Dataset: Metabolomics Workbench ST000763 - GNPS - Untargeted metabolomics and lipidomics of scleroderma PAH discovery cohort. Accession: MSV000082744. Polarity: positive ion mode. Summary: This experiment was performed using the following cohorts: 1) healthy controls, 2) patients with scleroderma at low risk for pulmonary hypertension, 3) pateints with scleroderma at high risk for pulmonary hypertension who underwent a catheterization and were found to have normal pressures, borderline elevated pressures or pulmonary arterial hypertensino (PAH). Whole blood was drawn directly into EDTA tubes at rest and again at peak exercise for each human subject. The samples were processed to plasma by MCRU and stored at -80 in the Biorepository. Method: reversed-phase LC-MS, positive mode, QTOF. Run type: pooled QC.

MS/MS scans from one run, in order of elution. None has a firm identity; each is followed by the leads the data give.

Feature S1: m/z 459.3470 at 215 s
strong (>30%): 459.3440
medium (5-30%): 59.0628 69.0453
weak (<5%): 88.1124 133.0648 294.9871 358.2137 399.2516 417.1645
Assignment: Low-mass fragments fit 88.1124 C5H14N+, 69.0453 C3H5N2+.

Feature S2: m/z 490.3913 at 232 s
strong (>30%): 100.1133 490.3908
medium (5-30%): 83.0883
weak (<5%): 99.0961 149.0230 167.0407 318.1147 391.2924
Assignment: Best ion formula, uncertain: C30H52NO4+. (p = 0.87).
Peak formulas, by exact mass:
100.1133 = C6H14N+
490.3908 = C30H52NO4+ precursor

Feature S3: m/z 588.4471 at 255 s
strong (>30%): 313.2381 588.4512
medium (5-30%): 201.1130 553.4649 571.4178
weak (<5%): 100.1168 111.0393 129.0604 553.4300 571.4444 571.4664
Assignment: Best ion formula, uncertain: C32H62NO8+. (p = 0.53).
Peak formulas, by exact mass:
201.1130 = C10H17O4+
313.2381 = C18H33O4+
588.4512 = C32H62NO8+ precursor

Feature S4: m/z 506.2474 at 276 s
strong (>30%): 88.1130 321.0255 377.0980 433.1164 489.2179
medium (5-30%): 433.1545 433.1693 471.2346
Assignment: Tentative formulas, best first: C26H34F2N3O5+, score 0.35. Low-mass fragments fit 88.1130 C5H14N+.

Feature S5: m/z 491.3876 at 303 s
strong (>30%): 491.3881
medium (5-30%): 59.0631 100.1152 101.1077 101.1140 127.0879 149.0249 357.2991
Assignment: Low-mass fragments fit 127.0879 C6H11N2O+, 101.1077 C5H13N2+.

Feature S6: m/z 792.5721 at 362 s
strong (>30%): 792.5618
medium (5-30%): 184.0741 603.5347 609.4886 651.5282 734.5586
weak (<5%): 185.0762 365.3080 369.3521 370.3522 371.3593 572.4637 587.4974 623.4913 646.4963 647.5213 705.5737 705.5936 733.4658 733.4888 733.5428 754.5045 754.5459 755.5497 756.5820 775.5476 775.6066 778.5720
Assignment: Best ion formula, uncertain: C42H83NO10P+. (p = 0.76).
Peak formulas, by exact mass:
184.0741 = C5H15NO4P+
603.5347 = C39H71O4+
646.4963 = C39H69NO4P+
733.5428 = C40H78O9P+ (loss of C2H5NO)
775.5476 = C42H80O10P+ (loss of NH3)

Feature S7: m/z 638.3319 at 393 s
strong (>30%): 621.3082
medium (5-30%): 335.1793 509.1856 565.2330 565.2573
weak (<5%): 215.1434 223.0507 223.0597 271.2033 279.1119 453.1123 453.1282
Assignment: Neutral losses: NH3 to 621.3082.

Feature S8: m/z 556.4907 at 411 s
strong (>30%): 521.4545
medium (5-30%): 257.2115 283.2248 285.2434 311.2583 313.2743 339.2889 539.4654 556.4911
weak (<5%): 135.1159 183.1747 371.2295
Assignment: The ion is C33H66NO5+.
